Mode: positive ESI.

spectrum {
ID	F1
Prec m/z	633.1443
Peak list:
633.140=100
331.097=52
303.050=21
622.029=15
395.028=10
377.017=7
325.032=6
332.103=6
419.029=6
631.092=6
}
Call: [M+Na]+ of C27H30O16; a weak lead is RUTIN, CC1OC(OCC2OC(Oc3c(-c4ccc(O)c(O)c4)oc4cc(O)cc(O)c4c3=O)C(O)C(O)C2O)C(O)C(O)C1O or something close to it. Class: Flavonoids. Retention 0.9 min.
Assigned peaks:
  633.140 = C27H30NaO16+ (precursor)
  331.097 = C21H15O4+
  303.050 = C15H11O7+
Chance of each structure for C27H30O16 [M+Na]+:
  RUTIN, CC1OC(OCC2OC(Oc3c(-c4ccc(O)c(O)c4)oc4cc(O)cc(O)c4c3=O)C(O)C(O)C2O)C(O)C(O)C1O, p=69%
  none of these, p=31%

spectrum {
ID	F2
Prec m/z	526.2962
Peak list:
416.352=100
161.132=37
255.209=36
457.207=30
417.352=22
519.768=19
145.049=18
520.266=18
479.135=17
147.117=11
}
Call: Small ions: 161.132 C12H17+, 147.117 C11H15+. Retention 2.2 min.

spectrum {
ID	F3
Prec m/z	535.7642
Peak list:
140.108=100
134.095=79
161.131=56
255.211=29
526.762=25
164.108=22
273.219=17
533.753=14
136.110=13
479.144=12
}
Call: Small ions: 140.108 C8H14NO+, 134.095 C9H12N+. Retention 2.4 min.

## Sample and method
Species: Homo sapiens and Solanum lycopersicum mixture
Mass spectrometer: maXis
Preparation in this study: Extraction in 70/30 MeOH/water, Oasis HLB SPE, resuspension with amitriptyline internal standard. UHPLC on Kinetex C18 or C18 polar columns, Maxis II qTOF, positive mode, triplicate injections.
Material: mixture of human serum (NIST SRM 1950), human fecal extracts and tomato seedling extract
Extract: 70/30 methanol/water, SPE Oasis HLB
Serum percent: 0
Data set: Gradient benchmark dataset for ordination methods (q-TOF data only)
